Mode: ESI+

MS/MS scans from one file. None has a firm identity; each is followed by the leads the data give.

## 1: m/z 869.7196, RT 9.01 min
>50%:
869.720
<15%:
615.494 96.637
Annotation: Composition C53H98NaO7+; not identified further. This ion alone may not settle the call.

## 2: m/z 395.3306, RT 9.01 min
>50%:
395.331 [C28H43O+ (precursor)] 377.320 [C28H41+ (loss of H2O)]
15-50%:
378.323
Annotation: Ion formula probably C28H43O+. Class: Steroids and steroid derivatives. Confidence 0.75.

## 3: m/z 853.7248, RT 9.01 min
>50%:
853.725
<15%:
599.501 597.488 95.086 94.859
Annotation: Composition C53H98NaO6+; not identified further. This ion alone may not settle the call.

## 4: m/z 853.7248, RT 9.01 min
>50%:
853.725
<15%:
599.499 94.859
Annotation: Composition C53H98NaO6+; not identified further. This ion alone may not settle the call.

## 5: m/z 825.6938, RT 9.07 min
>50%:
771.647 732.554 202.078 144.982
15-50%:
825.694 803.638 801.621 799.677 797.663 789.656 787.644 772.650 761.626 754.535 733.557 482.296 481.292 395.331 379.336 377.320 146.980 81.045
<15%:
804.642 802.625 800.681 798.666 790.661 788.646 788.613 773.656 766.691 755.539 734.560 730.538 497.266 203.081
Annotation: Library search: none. No confident formula. Losses from the precursor: C2H4 to 797.663. Small ions: 81.045 C4H5N2+.

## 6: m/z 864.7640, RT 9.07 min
>50%:
575.503 [C37H67O4+]
15-50%:
547.472 [C35H63O4+]
Annotation: Likely formula C53H98O7 ([M+NH4]+, ion C53H102NO7+). Class: Glycerolipids. Confidence 1.00.

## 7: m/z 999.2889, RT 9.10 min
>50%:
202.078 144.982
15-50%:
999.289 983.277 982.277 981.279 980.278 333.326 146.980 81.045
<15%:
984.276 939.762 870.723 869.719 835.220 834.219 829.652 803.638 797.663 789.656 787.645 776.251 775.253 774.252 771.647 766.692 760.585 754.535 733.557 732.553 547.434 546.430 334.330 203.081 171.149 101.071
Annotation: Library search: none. No confident formula. Losses from the precursor: H2O to 981.279. Small ions: 171.149 C9H19N2O+, 81.045 C4H5N2+.

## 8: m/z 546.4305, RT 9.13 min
>50%:
150.055 [C8H8NO2+]
15-50%:
546.430 [C37H56NO2+ (precursor)]
<15%:
132.044 [C8H6NO+]
Annotation: Ion formula probably C37H56NO2+. Confidence 0.83.
Chance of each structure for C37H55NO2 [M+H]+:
14% CC(C)=CCCC(C)=CCCC(C)=CCCC(C)=CCCC(C)=CCCC(C)=CCc1cc(C(=O)O)ccc1N
4% CC(C)=CCCC(C)=CCCC(C)=CCN(CC=C(C)CCC=C(C)CCC=C(C)C)c1cccc(C(=O)O)c1
3% CCC(CCC(C)C1CCC2C3CC=C4CC(OC(=O)C=Cc5cccnc5)CCC4(C)C3CCC12C)C(C)C (in silico)
79% something else

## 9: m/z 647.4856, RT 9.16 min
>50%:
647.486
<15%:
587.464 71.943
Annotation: Likely formula C37H68O7 ([M+Na]+, ion C37H68NaO7+).

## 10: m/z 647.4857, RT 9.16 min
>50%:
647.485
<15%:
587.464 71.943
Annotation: Likely formula C37H68O7 ([M+Na]+, ion C37H68NaO7+).

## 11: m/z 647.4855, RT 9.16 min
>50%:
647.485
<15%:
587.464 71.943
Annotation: Likely formula C37H68O7 ([M+Na]+, ion C37H68NaO7+).

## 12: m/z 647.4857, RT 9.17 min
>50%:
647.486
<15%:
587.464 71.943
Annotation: Likely formula C37H68O7 ([M+Na]+, ion C37H68NaO7+).

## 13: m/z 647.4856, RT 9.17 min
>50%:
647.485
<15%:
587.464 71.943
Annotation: Likely formula C37H68O7 ([M+Na]+, ion C37H68NaO7+).

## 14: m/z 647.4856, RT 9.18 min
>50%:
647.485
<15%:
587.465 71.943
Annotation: Likely formula C37H68O7 ([M+Na]+, ion C37H68NaO7+).

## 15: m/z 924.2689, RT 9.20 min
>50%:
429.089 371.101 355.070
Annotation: Likely siloxane background ion. Confidence 0.95.

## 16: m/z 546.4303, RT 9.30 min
>50%:
150.055 [C8H8NO2+]
15-50%:
546.430 [C37H56NO2+ (precursor)] 132.044 [C8H6NO+]
Annotation: Ion formula probably C37H56NO2+. Confidence 0.83.
Chance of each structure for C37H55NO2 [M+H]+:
14% CC(C)=CCCC(C)=CCCC(C)=CCCC(C)=CCCC(C)=CCCC(C)=CCc1cc(C(=O)O)ccc1N
4% CC(C)=CCCC(C)=CCCC(C)=CCN(CC=C(C)CCC=C(C)CCC=C(C)C)c1cccc(C(=O)O)c1
3% CCC(CCC(C)C1CCC2C3CC=C4CC(OC(=O)C=Cc5cccnc5)CCC4(C)C3CCC12C)C(C)C (in silico)
79% something else
